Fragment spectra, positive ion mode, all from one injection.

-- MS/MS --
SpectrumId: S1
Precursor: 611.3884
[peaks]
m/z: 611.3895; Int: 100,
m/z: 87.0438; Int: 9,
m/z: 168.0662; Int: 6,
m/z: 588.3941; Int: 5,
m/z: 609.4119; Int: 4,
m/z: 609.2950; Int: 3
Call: Likely siloxane background ion. This scan alone may not settle the call. Eluted at 539 s.

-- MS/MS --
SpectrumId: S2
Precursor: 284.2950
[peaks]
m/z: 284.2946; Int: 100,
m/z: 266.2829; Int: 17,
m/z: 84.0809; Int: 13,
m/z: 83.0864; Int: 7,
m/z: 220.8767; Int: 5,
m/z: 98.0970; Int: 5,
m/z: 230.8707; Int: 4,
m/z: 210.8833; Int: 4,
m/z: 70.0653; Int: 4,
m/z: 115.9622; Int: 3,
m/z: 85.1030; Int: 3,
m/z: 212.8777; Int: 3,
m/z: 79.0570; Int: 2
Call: C18H38NO+; most likely C18H37NO as [M+H]+. No structure assigned. Eluted at 557 s.

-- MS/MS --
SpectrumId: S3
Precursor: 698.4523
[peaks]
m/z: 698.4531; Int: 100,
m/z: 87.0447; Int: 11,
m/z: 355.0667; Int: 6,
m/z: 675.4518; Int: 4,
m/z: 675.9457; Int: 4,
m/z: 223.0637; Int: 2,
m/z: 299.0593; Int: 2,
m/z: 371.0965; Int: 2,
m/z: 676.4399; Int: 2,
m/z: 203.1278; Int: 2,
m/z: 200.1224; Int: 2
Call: Likely siloxane background ion. This scan alone may not settle the call. Eluted at 557 s.

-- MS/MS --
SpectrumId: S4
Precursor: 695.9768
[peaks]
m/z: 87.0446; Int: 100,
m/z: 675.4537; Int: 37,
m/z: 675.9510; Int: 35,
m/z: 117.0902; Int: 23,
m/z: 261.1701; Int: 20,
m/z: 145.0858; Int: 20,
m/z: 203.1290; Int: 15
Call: By mass alone: 145.0858 C7H13O3+, 87.0446 C4H7O2+. Eluted at 557 s.

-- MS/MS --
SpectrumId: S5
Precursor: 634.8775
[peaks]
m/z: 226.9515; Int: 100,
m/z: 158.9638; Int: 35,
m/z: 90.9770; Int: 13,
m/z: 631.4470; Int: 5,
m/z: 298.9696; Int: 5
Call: Likely inorganic or metal-containing ion. Eluted at 643 s.

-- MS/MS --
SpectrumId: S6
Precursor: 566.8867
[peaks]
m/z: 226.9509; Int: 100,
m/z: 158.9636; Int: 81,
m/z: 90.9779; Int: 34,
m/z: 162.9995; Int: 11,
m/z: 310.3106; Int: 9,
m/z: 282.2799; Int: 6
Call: Likely inorganic or metal-containing ion. Eluted at 646 s.

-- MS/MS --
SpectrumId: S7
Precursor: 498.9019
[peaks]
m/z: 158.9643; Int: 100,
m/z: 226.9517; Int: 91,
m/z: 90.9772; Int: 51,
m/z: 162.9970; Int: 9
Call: Probably not a sample metabolite as such: salt cluster ion, C7H3O10F6Na6+. Eluted at 675 s.

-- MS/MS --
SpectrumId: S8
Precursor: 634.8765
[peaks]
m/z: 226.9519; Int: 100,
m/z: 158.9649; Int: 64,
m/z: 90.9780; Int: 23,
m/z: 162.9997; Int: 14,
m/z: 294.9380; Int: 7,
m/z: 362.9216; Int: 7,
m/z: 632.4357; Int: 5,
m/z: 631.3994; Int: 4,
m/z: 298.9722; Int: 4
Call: Likely inorganic or metal-containing ion. Eluted at 676 s.

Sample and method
Sample origin: Mus musculus
Instrument: maXis
Preparation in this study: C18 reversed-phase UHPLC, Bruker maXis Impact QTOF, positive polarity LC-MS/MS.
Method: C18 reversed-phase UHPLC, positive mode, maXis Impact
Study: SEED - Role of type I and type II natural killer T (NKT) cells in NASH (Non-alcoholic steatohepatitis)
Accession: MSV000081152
